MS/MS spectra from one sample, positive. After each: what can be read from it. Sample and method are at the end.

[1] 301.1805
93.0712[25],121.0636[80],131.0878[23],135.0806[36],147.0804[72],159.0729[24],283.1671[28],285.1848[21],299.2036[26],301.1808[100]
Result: The ion is C19H25O3+. A better scan would help confirm this. It comes off at 3.1 min.

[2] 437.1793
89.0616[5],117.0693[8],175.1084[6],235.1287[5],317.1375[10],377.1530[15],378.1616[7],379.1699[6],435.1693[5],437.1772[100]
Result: Tentative composition C20H30NaO9+. A better scan would help confirm this. It comes off at 3.1 min.

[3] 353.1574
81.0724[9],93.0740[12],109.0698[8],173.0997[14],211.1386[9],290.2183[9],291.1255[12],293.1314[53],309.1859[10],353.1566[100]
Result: Tentative composition C16H26NaO7+. It comes off at 3.1 min.

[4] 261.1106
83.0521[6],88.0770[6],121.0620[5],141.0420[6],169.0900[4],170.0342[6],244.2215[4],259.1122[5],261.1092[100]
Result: Tentative composition C13H18NaO4+. A better scan would help confirm this. It comes off at 3.1 min.

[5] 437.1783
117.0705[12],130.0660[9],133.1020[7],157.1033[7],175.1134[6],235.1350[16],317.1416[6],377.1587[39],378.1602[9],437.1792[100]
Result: Tentative composition C20H30NaO9+. It comes off at 3.1 min.
Peaks: m/z 117.0705 C9H9+ | m/z 133.1020 C10H13+ | m/z 377.1587 C18H26NaO7+ | m/z 437.1792 C20H30NaO9+ precursor

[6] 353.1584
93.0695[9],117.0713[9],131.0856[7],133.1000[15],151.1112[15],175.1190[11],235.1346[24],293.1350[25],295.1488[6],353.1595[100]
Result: Tentative composition C16H26NaO7+. A better scan would help confirm this. It comes off at 3.1 min.
Peaks: m/z 93.0695 C7H9+ | m/z 131.0856 C10H11+ | m/z 151.1112 C10H15O+ | m/z 235.1346 C14H19O3+ | m/z 293.1350 C14H22NaO5+ | m/z 353.1595 C16H26NaO7+ precursor

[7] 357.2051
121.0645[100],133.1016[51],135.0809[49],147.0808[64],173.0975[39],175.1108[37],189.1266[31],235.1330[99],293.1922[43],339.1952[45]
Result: Ion C22H29O4+, likely [M+H]+ of C22H28O4; structure open. It comes off at 3.1 min.
Peaks: m/z 121.0645 C8H9O+ | m/z 133.1016 C10H13+ | m/z 135.0809 C9H11O+ | m/z 147.0808 C10H11O+ | m/z 189.1266 C13H17O+ | m/z 235.1330 C14H19O3+ | m/z 293.1922 C21H25O+ | m/z 339.1952 C22H27O3+
Chance of each structure for C22H28O4 [M+H]+: CC1CC2C3CCC4=CC(=O)C=CC4(C)C3C(O)CC2(C)C1C(=O)C=O, p=6% | CC1CC2C3CCC4=CC(=O)C=CC4(C)C3CCC2(C)C1C(=O)C(=O)O, p=4% | other, p=90%

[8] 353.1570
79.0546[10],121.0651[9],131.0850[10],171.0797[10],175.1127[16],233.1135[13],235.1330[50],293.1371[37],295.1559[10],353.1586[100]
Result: Tentative composition C16H26NaO7+. It comes off at 3.1 min.
Peaks: m/z 79.0546 C6H7+ | m/z 121.0651 C8H9O+ | m/z 131.0850 C10H11+ | m/z 171.0797 C12H11O+ | m/z 175.1127 C12H15O+ | m/z 235.1330 C14H19O3+ | m/z 293.1371 C14H22NaO5+ | m/z 295.1559 C16H23O5+ | m/z 353.1586 C16H26NaO7+ precursor

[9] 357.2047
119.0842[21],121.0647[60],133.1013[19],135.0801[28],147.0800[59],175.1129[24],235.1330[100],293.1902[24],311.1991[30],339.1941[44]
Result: Ion C22H29O4+, likely [M+H]+ of C22H28O4; structure open. It comes off at 3.1 min.
Peaks: m/z 121.0647 C8H9O+ | m/z 133.1013 C10H13+ | m/z 135.0801 C9H11O+ | m/z 147.0800 C10H11O+ | m/z 175.1129 C12H15O+ | m/z 235.1330 C14H19O3+ | m/z 293.1902 C21H25O+ | m/z 311.1991 C21H27O2+ | m/z 339.1941 C22H27O3+
Chance of each structure for C22H28O4 [M+H]+: vamorolone, CC1CC2C3CCC4=CC(=O)C=CC4(C)C3=CCC2(C)C1(O)C(=O)CO, p=34% | CC1CC2C(C(O)CC3(C)C(=C(O)C=O)CCC23)C2(C)C=CC(=O)C=C12, p=4% | CC1CC2C3CCC4=CC(=O)C=CC4(C)C34OC4CC2(C)C1C(=O)CO, p=4% | other, p=58%

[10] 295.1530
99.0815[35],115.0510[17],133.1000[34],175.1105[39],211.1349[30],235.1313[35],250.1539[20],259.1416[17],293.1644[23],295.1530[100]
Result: Mass differences fit C2H4O2 to 235.1313, C6H10O5 to 133.1000. Low-mass fragments fit 99.0815 C6H11O+. No confident formula. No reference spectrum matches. It comes off at 3.1 min.

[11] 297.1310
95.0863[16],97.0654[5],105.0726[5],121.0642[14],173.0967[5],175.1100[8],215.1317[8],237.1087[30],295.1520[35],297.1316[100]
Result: Tentative composition C13H22NaO6+. It comes off at 3.1 min.
Peaks: m/z 95.0863 C7H11+ | m/z 97.0654 C6H9O+ | m/z 121.0642 C8H9O+ | m/z 173.0967 C12H13O+ | m/z 175.1100 C10H16NaO+ | m/z 237.1087 C11H18NaO4+ | m/z 297.1316 C13H22NaO6+ precursor

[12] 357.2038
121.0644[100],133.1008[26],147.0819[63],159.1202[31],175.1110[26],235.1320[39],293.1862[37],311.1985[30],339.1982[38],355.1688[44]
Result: Ion C22H29O4+, likely [M+H]+ of C22H28O4; structure open. A better scan would help confirm this. It comes off at 3.1 min.
Peaks: m/z 121.0644 C8H9O+ | m/z 133.1008 C10H13+ | m/z 175.1110 C12H15O+ | m/z 235.1320 C14H19O3+ | m/z 339.1982 C22H27O3+
Chance of each structure for C22H28O4 [M+H]+: CC(C(=O)O)C1CCC2C3CCC4=CC(=O)C=CC4(C)C3C(=O)CC12C, p=7% | CC1CC2C3CCC4=CC(=O)C=CC4(C)C3CCC2(C)C1C(=O)C(=O)O, p=4% | CC(C(=O)O)C1CCC2C3CCC4=CC(=O)C=CC4(C)C3CC(=O)C12C (in silico), p=4% | CC1CC2C3CCC4=CC(=O)C=CC4(C)C34OC4CC2(C)C1C(=O)CO, p=3% | other, p=82%

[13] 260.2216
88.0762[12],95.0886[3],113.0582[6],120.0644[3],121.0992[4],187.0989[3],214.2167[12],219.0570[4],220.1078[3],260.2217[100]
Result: Ion C14H30NO3+, likely [M+H]+ of C14H29NO3; structure open. It comes off at 3.2 min.

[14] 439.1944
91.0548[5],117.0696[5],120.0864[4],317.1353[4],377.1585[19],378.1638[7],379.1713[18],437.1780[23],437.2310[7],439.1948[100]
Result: Ion C20H32NaO9+, likely [M+Na]+ of C20H32O9; structure open. It comes off at 3.2 min.
Peaks: m/z 91.0548 C7H7+ | m/z 117.0696 C9H9+ | m/z 317.1353 C16H22NaO5+ | m/z 379.1713 C18H28NaO7+ | m/z 439.1948 C20H32NaO9+ precursor

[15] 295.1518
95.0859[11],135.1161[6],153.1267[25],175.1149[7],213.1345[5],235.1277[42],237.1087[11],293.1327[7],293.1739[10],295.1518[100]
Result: Tentative composition C14H24NaO5+. A better scan would help confirm this. It comes off at 3.2 min.

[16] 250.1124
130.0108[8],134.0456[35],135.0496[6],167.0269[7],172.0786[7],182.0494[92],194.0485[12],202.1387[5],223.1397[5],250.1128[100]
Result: Tentative composition C11H16N5S+. A better scan would help confirm this. It comes off at 3.2 min.
Peaks: m/z 134.0456 C5H4N5+ | m/z 182.0494 C6H8N5S+ | m/z 250.1128 C11H16N5S+ precursor
Chance of each structure for C11H15N5S [M+H]+: N-(3-methylbut-2-enyl)-2-methylsulfanyl-7H-purin-6-amine, CSc1nc(NCC=C(C)C)c2[nH]cnc2n1, p=26% | other, p=74%

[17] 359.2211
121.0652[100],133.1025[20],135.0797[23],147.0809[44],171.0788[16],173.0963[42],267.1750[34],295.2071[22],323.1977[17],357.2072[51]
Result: Ion C22H31O4+, likely [M+H]+ of C22H30O4; structure open. It comes off at 3.2 min.
Peaks: m/z 121.0652 C8H9O+ | m/z 135.0797 C9H11O+ | m/z 147.0809 C10H11O+ | m/z 173.0963 C12H13O+ | m/z 267.1750 C19H23O+ | m/z 295.2071 C21H27O+

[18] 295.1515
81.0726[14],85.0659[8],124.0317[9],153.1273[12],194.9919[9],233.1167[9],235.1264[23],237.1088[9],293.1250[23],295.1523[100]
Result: The ion is C14H24NaO5+. A better scan would help confirm this. It comes off at 3.2 min.

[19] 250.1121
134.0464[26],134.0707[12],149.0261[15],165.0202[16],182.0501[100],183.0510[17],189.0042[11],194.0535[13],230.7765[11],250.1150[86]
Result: Mass differences fit C5H8 to 182.0501. Low-mass fragments fit 134.0707 C7H8N3+. Ranked ion formulas (unconfirmed): C11H16N5S+ (score 0.34, explains 46%). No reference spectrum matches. It comes off at 3.2 min.

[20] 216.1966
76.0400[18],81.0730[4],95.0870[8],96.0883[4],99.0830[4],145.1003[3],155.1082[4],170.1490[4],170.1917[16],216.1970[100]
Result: [M+H]+ of C12H25NO2; a weak lead is 2-(decylamino)acetic acid, CCCCCCCCCCNCC(=O)O or something close to it. It comes off at 3.2 min.
Peaks: m/z 76.0400 C2H6NO2+ | m/z 170.1917 C11H24N+ | m/z 216.1970 C12H26NO2+ precursor
Chance of each structure for C12H25NO2 [M+H]+: 2-(decylamino)acetic acid, CCCCCCCCCCNCC(=O)O, p=57% | other, p=43%

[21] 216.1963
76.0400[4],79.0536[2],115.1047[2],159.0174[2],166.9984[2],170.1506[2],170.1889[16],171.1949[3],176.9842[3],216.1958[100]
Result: Ion C12H26NO2+, likely [M+H]+ of C12H25NO2; structure open. It comes off at 3.2 min.

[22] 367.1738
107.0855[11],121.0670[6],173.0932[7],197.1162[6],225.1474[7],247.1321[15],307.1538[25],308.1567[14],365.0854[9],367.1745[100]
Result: Tentative composition C17H28NaO7+. A better scan would help confirm this. It comes off at 3.2 min.
Peaks: m/z 107.0855 C8H11+ | m/z 173.0932 C10H14NaO+ | m/z 367.1745 C17H28NaO7+ precursor

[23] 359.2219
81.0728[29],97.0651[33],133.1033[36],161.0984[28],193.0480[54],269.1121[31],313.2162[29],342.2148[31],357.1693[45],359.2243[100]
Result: The ion is C22H31O4+. Much of the strong signal is not assigned to this ion. It comes off at 3.2 min.

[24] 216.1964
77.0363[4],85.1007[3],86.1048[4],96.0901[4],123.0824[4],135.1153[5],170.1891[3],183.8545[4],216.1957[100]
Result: The ion is C12H26NO2+. A better scan would help confirm this. It comes off at 3.2 min.

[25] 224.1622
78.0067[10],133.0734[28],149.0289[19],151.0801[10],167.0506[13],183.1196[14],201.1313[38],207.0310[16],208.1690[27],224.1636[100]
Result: The ion is C11H23NNaO2+. Another ion of the same compound would help confirm this. It comes off at 3.3 min.

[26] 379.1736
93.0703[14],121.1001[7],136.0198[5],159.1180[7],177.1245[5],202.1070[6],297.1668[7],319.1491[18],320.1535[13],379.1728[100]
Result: The ion is C18H28NaO7+. A better scan would help confirm this. It comes off at 3.3 min.

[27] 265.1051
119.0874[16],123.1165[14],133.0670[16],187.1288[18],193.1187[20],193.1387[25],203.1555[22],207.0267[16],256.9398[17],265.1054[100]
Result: Low-mass fragments fit 123.1165 C9H15+. No confident formula. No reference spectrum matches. It comes off at 3.3 min.

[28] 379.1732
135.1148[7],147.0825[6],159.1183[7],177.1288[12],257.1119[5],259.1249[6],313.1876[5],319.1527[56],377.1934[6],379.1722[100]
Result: Tentative composition C18H28NaO7+. It comes off at 3.3 min.
Peaks: m/z 177.1288 C12H17O+ | m/z 319.1527 C16H24NaO5+

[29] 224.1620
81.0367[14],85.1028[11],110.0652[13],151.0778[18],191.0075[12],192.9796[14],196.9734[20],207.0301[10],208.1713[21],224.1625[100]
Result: The ion is C11H23NNaO2+. Another ion of the same compound would help confirm this. Much of the strong signal is not assigned to this ion. It comes off at 3.3 min.

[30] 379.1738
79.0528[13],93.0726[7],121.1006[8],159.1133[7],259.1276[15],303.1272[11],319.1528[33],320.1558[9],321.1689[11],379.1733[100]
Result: The ion is C18H28NaO7+. A better scan would help confirm this. It comes off at 3.3 min.

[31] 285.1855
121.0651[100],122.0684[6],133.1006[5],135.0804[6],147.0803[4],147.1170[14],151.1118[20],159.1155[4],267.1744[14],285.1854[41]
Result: [M+H]+ of C19H24O2, probably Androsta-1,4-Dien-3,17-Dione, CC12C=CC(=O)C=C1CCC1C2CCC2(C)C(=O)CCC12. It comes off at 3.3 min.
Peaks: m/z 121.0651 C8H9O+ | m/z 133.1006 C10H13+ | m/z 135.0804 C9H11O+ | m/z 147.0803 C10H11O+ | m/z 147.1170 C11H15+ | m/z 151.1118 C10H15O+ | m/z 267.1744 C19H23O+ | m/z 285.1854 C19H25O2+ precursor
Chance of each structure for C19H24O2 [M+H]+: Androsta-1,4-Dien-3,17-Dione, CC12C=CC(=O)C=C1CCC1C2CCC2(C)C(=O)CCC12, p=76% | CC12CCC3C(CCC4=CC(=O)C=CC43C)C1CC(=O)C2, p=10% | other, p=14%

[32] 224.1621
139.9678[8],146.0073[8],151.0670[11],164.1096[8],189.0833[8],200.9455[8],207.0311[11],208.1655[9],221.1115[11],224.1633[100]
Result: The ion is C11H23NNaO2+. Another ion of the same compound would help confirm this. It comes off at 3.3 min.

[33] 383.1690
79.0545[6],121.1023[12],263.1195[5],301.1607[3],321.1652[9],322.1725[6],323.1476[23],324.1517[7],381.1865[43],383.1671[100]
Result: The ion is C17H28NaO8+. A better scan would help confirm this. It comes off at 3.3 min.

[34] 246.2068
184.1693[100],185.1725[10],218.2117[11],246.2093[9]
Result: Mass differences fit CO to 218.2117. Ranked ion formulas (unconfirmed): C13H28NO3+ (score 0.33, explains 42%). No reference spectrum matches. It comes off at 3.3 min.

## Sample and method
Sample origin: Homo sapiens
Acquired on: maXis
Material: feces (swab extract)
Extract: 90% ethanol
Method: RP C18 LC-MS/MS positive, maXis qTOF
Dataset: AMG 500 antibiotics 09222016
Keywords: Fecal, American Gut, antibiotic
